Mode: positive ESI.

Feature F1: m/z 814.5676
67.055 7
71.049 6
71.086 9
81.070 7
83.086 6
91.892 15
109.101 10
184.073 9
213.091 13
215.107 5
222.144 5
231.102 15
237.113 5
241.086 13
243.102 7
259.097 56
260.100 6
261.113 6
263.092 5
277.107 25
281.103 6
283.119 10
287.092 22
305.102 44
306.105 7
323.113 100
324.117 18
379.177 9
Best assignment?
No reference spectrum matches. Formula: undetermined. By mass alone: 109.101 C8H13+, 83.086 C6H11+, 81.070 C6H9+, 71.086 C5H11+, 71.049 C4H7O+, 67.055 C5H7+. Observed at 7.7 min.

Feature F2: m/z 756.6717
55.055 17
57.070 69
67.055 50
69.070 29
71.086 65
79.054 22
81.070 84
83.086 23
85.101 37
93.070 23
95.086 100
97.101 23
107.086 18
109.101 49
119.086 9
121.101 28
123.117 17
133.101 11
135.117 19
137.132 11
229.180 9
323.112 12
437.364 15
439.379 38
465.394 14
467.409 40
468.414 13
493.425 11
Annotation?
Tentative composition C45H90NO7+. Observed at 7.7 min.
Assigned peaks: m/z 55.055 C4H7+; m/z 57.070 C4H9+; m/z 67.055 C5H7+; m/z 69.070 C5H9+; m/z 71.086 C5H11+; m/z 79.054 C6H7+; m/z 81.070 C6H9+; m/z 83.086 C6H11+; m/z 85.101 C6H13+; m/z 93.070 C7H9+; m/z 95.086 C7H11+; m/z 97.101 C7H13+; m/z 107.086 C8H11+; m/z 109.101 C8H13+; m/z 119.086 C9H11+; m/z 121.101 C9H13+; m/z 123.117 C9H15+; m/z 133.101 C10H13+; m/z 135.117 C10H15+; m/z 137.132 C10H17+; m/z 229.180 C13H25O3+; m/z 439.379 C27H51O4+; m/z 467.409 C29H55O4+

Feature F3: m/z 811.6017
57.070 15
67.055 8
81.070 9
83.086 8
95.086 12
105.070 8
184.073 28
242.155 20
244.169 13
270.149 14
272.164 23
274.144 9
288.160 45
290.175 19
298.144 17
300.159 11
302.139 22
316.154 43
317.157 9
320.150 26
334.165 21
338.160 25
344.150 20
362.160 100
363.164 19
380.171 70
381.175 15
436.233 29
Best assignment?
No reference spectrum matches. Formula: undetermined. By mass alone: 105.070 C8H9+, 95.086 C7H11+, 83.086 C6H11+, 81.070 C6H9+, 67.055 C5H7+, 57.070 C4H9+. Observed at 7.7 min.

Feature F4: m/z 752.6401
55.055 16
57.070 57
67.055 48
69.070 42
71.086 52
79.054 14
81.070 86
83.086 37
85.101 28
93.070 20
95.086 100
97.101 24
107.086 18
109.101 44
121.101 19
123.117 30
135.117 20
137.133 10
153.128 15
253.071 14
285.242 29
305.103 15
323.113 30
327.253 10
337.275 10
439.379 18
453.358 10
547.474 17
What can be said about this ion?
Tentative composition C45H86NO7+. Observed at 7.8 min.
Assigned peaks: m/z 55.055 C4H7+; m/z 57.070 C4H9+; m/z 67.055 C5H7+; m/z 69.070 C5H9+; m/z 71.086 C5H11+; m/z 79.054 C6H7+; m/z 81.070 C6H9+; m/z 83.086 C6H11+; m/z 85.101 C6H13+; m/z 93.070 C7H9+; m/z 95.086 C7H11+; m/z 97.101 C7H13+; m/z 107.086 C8H11+; m/z 109.101 C8H13+; m/z 121.101 C9H13+; m/z 123.117 C9H15+; m/z 135.117 C10H15+; m/z 137.133 C10H17+; m/z 153.128 C10H17O+; m/z 253.071 C12H13O6+; m/z 285.242 C17H33O3+; m/z 327.253 C19H35O4+; m/z 337.275 C21H37O3+; m/z 439.379 C27H51O4+; m/z 453.358 C27H49O5+; m/z 547.474 C35H63O4+

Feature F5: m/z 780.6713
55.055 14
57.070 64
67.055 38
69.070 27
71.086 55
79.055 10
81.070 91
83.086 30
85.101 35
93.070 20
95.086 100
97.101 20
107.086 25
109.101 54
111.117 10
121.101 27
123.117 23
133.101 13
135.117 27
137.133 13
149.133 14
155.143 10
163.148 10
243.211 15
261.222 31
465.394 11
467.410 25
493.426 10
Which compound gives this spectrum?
C47H90NO7+; most likely C47H86O7 as [M+NH4]+. No structure assigned. Observed at 7.8 min.
Assigned peaks: m/z 55.055 C4H7+; m/z 57.070 C4H9+; m/z 67.055 C5H7+; m/z 69.070 C5H9+; m/z 71.086 C5H11+; m/z 79.055 C6H7+; m/z 81.070 C6H9+; m/z 83.086 C6H11+; m/z 85.101 C6H13+; m/z 93.070 C7H9+; m/z 95.086 C7H11+; m/z 97.101 C7H13+; m/z 107.086 C8H11+; m/z 109.101 C8H13+; m/z 111.117 C8H15+; m/z 121.101 C9H13+; m/z 123.117 C9H15+; m/z 133.101 C10H13+; m/z 135.117 C10H15+; m/z 137.133 C10H17+; m/z 149.133 C11H17+; m/z 155.143 C10H19O+; m/z 163.148 C12H19+; m/z 243.211 C18H27+; m/z 261.222 C18H29O+; m/z 465.394 C29H53O4+; m/z 467.410 C29H55O4+; m/z 493.426 C31H57O4+

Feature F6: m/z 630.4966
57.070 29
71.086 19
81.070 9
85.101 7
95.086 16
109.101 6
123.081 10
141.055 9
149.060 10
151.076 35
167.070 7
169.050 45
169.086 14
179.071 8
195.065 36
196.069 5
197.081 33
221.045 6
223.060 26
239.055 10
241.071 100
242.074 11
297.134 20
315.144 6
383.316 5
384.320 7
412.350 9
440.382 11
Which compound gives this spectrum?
C35H68NO8+; most likely C35H64O8 as [M+NH4]+. No structure assigned. Observed at 7.8 min.
Assigned peaks: m/z 57.070 C4H9+; m/z 71.086 C5H11+; m/z 81.070 C6H9+; m/z 85.101 C6H13+; m/z 95.086 C7H11+; m/z 109.101 C8H13+; m/z 123.081 C8H11O+; m/z 141.055 C7H9O3+; m/z 149.060 C9H9O2+; m/z 151.076 C9H11O2+; m/z 167.070 C9H11O3+; m/z 169.050 C8H9O4+; m/z 169.086 C9H13O3+; m/z 179.071 C10H11O3+; m/z 195.065 C10H11O4+; m/z 197.081 C10H13O4+; m/z 221.045 C11H9O5+; m/z 223.060 C11H11O5+; m/z 239.055 C11H11O6+; m/z 241.071 C11H13O6+; m/z 297.134 C15H21O6+; m/z 315.144 C15H23O7+; m/z 383.316 C23H43O4+

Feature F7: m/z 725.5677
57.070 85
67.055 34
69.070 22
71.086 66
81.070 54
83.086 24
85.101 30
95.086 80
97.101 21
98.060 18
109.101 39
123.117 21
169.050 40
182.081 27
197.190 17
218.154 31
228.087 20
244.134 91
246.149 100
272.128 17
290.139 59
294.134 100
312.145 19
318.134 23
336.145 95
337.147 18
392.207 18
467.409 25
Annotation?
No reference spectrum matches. Formula candidates: C41H77N2O8+ (100% of fragment height). Under C41H77N2O8+: assigned ions: 467.409 C29H55O4+, 392.207 C21H30NO6+, 336.145 C17H22NO6+, 318.134 C17H20NO5+, 312.145 C15H22NO6+, 294.134 C15H20NO5+, 290.139 C16H20NO4+, 272.128 C16H18NO3+, 246.149 C15H20NO2+, 244.134 C15H18NO2+, 228.087 C10H14NO5+, 218.154 C14H20NO+, 197.190 C13H25O+, 182.081 C9H12NO3+, 169.050 C8H9O4+, 123.117 C9H15+, 109.101 C8H13+, 98.060 C5H8NO+, 97.101 C7H13+, 95.086 C7H11+, 85.101 C6H13+, 83.086 C6H11+, 81.070 C6H9+, 71.086 C5H11+, 69.070 C5H9+, 67.055 C5H7+, 57.070 C4H9+. Observed at 7.8 min.

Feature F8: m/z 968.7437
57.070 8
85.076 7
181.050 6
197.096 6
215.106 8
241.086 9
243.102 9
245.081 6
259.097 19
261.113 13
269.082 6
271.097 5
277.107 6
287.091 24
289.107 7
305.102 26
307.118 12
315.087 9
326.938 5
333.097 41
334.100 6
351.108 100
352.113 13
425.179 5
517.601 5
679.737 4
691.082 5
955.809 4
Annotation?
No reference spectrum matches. Formula: undetermined. By mass alone: 85.076 C4H9N2+, 57.070 C4H9+. Observed at 7.9 min.

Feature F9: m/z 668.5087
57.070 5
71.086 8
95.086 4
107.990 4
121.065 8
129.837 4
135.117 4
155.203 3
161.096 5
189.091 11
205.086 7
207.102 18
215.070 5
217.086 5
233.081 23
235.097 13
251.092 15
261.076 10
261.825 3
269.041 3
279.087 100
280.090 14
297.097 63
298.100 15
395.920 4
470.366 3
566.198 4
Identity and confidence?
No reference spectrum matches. Formula: undetermined. By mass alone: 121.065 C8H9O+, 71.086 C5H11+. Observed at 7.9 min.

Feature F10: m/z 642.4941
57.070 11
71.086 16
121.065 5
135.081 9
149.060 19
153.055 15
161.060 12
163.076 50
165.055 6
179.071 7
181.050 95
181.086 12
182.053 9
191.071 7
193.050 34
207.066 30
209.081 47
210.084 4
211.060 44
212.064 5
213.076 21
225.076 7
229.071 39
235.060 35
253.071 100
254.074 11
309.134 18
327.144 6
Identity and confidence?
C36H68NO8+; most likely C36H64O8 as [M+NH4]+. No structure assigned. Class: Carboxylic acids and derivatives. A better scan would help confirm this. Observed at 7.9 min.
Assigned peaks: m/z 57.070 C4H9+; m/z 71.086 C5H11+; m/z 121.065 C8H9O+; m/z 135.081 C9H11O+; m/z 149.060 C9H9O2+; m/z 153.055 C8H9O3+; m/z 161.060 C10H9O2+; m/z 163.076 C10H11O2+; m/z 165.055 C9H9O3+; m/z 179.071 C10H11O3+; m/z 181.050 C9H9O4+; m/z 181.086 C10H13O3+; m/z 191.071 C11H11O3+; m/z 193.050 C10H9O4+; m/z 207.066 C11H11O4+; m/z 209.081 C11H13O4+; m/z 211.060 C10H11O5+; m/z 213.076 C10H13O5+; m/z 225.076 C11H13O5+; m/z 229.071 C10H13O6+; m/z 235.060 C12H11O5+; m/z 253.071 C12H13O6+; m/z 309.134 C16H21O6+; m/z 327.144 C16H23O7+

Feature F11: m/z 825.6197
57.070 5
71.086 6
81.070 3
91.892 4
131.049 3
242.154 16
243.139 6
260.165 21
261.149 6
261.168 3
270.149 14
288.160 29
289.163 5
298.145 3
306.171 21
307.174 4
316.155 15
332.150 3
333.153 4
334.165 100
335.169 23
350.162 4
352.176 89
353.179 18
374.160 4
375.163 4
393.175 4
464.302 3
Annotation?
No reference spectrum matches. Formula: undetermined. By mass alone: 71.086 C5H11+, 57.070 C4H9+. Observed at 7.9 min.

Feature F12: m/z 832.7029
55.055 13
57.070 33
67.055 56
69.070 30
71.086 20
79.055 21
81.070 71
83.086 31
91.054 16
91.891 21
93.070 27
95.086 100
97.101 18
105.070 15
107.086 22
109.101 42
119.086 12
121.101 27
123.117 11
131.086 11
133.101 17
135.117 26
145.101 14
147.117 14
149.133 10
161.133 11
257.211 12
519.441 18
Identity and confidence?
Tentative composition C51H94NO7+. Observed at 7.9 min.
Assigned peaks: m/z 55.055 C4H7+; m/z 57.070 C4H9+; m/z 67.055 C5H7+; m/z 69.070 C5H9+; m/z 71.086 C5H11+; m/z 79.055 C6H7+; m/z 81.070 C6H9+; m/z 83.086 C6H11+; m/z 91.054 C7H7+; m/z 93.070 C7H9+; m/z 95.086 C7H11+; m/z 97.101 C7H13+; m/z 105.070 C8H9+; m/z 107.086 C8H11+; m/z 109.101 C8H13+; m/z 119.086 C9H11+; m/z 121.101 C9H13+; m/z 123.117 C9H15+; m/z 131.086 C10H11+; m/z 133.101 C10H13+; m/z 135.117 C10H15+; m/z 145.101 C11H13+; m/z 147.117 C11H15+; m/z 149.133 C11H17+; m/z 161.133 C12H17+; m/z 257.211 C15H29O3+; m/z 519.441 C33H59O4+

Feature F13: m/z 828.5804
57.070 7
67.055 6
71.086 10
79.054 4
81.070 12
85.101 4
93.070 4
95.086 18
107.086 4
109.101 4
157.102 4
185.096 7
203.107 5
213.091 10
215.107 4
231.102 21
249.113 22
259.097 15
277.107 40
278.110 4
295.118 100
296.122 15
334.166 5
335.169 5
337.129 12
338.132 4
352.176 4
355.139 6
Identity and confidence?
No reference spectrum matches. Formula: undetermined. By mass alone: 95.086 C7H11+, 81.070 C6H9+, 71.086 C5H11+, 67.055 C5H7+, 57.070 C4H9+. Observed at 7.9 min.

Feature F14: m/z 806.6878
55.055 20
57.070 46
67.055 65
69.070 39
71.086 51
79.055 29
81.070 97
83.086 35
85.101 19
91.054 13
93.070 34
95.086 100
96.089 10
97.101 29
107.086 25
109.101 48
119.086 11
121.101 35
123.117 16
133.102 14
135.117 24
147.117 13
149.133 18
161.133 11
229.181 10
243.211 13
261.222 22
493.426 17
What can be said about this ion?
Tentative composition C49H92NO7+. Observed at 7.9 min.
Assigned peaks: m/z 55.055 C4H7+; m/z 57.070 C4H9+; m/z 67.055 C5H7+; m/z 69.070 C5H9+; m/z 71.086 C5H11+; m/z 79.055 C6H7+; m/z 81.070 C6H9+; m/z 83.086 C6H11+; m/z 85.101 C6H13+; m/z 91.054 C7H7+; m/z 93.070 C7H9+; m/z 95.086 C7H11+; m/z 97.101 C7H13+; m/z 107.086 C8H11+; m/z 109.101 C8H13+; m/z 119.086 C9H11+; m/z 121.101 C9H13+; m/z 123.117 C9H15+; m/z 133.102 C10H13+; m/z 135.117 C10H15+; m/z 147.117 C11H15+; m/z 149.133 C11H17+; m/z 161.133 C12H17+; m/z 229.181 C13H25O3+; m/z 243.211 C18H27+; m/z 261.222 C18H29O+; m/z 493.426 C31H57O4+

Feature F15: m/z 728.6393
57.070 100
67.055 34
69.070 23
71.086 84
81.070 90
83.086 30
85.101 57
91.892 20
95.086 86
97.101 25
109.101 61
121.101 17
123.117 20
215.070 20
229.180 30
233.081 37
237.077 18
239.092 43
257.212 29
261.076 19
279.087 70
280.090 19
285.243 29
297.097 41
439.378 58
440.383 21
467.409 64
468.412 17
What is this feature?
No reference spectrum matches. Formula candidates: C43H86NO7+ (97% of fragment height). Under C43H86NO7+: fragments: 467.409 C29H55O4+, 439.378 C27H51O4+, 285.243 C17H33O3+, 257.212 C15H29O3+, 239.092 C12H15O5+, 229.180 C13H25O3+, 123.117 C9H15+, 121.101 C9H13+, 109.101 C8H13+, 97.101 C7H13+, 95.086 C7H11+, 85.101 C6H13+, 83.086 C6H11+, 81.070 C6H9+, 71.086 C5H11+, 69.070 C5H9+, 67.055 C5H7+, 57.070 C4H9+. Observed at 7.9 min.

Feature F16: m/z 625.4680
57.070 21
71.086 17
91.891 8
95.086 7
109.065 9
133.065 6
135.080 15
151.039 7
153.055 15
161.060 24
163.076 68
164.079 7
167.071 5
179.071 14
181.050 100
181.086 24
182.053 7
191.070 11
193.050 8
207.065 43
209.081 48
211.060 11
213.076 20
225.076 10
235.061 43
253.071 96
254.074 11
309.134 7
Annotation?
Tentative composition C36H65O8+. Observed at 8.0 min.
Assigned peaks: m/z 57.070 C4H9+; m/z 71.086 C5H11+; m/z 95.086 C7H11+; m/z 109.065 C7H9O+; m/z 133.065 C9H9O+; m/z 135.080 C9H11O+; m/z 151.039 C8H7O3+; m/z 153.055 C8H9O3+; m/z 161.060 C10H9O2+; m/z 163.076 C10H11O2+; m/z 167.071 C9H11O3+; m/z 179.071 C10H11O3+; m/z 181.050 C9H9O4+; m/z 181.086 C10H13O3+; m/z 191.070 C11H11O3+; m/z 193.050 C10H9O4+; m/z 207.065 C11H11O4+; m/z 209.081 C11H13O4+; m/z 211.060 C10H11O5+; m/z 213.076 C10H13O5+; m/z 225.076 C11H13O5+; m/z 235.061 C12H11O5+; m/z 253.071 C12H13O6+; m/z 309.134 C16H21O6+

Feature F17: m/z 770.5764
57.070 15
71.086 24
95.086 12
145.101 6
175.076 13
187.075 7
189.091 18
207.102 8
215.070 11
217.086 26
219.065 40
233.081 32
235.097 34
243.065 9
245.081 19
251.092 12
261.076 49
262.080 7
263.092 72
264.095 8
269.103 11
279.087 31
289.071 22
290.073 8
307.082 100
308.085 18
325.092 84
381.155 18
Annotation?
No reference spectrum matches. Formula: undetermined. By mass alone: 145.101 C11H13+, 95.086 C7H11+, 71.086 C5H11+, 57.070 C4H9+. Observed at 8.0 min.

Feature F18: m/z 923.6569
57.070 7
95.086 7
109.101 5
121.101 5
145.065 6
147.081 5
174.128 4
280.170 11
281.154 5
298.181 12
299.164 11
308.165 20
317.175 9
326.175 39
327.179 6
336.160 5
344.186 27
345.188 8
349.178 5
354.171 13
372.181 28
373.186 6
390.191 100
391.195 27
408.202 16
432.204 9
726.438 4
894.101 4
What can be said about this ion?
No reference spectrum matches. Formula: undetermined. By mass alone: 109.101 C8H13+, 95.086 C7H11+, 57.070 C4H9+. Observed at 8.0 min.

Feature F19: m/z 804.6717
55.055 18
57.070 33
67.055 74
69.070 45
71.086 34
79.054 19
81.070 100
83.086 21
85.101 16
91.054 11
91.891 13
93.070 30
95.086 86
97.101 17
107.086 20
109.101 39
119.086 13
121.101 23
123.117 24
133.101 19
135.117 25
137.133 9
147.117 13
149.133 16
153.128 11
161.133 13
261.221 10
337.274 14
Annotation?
Tentative composition C49H90NO7+. This ion alone may not settle the call. Observed at 8.0 min.
Assigned peaks: m/z 55.055 C4H7+; m/z 57.070 C4H9+; m/z 67.055 C5H7+; m/z 69.070 C5H9+; m/z 71.086 C5H11+; m/z 79.054 C6H7+; m/z 81.070 C6H9+; m/z 83.086 C6H11+; m/z 85.101 C6H13+; m/z 91.054 C7H7+; m/z 93.070 C7H9+; m/z 95.086 C7H11+; m/z 97.101 C7H13+; m/z 107.086 C8H11+; m/z 109.101 C8H13+; m/z 119.086 C9H11+; m/z 121.101 C9H13+; m/z 123.117 C9H15+; m/z 133.101 C10H13+; m/z 135.117 C10H15+; m/z 137.133 C10H17+; m/z 147.117 C11H15+; m/z 149.133 C11H17+; m/z 153.128 C10H17O+; m/z 161.133 C12H17+; m/z 261.221 C18H29O+; m/z 337.274 C21H37O3+

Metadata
Sample origin: Mus musculus
Acquired on: Q Exactive
Study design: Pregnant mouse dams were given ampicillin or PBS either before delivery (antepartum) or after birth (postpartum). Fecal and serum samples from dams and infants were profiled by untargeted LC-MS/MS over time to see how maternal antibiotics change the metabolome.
Method: C18 positive mode DDA Q Exactive
Data set: Maternal Infant Mouse Antibiotics
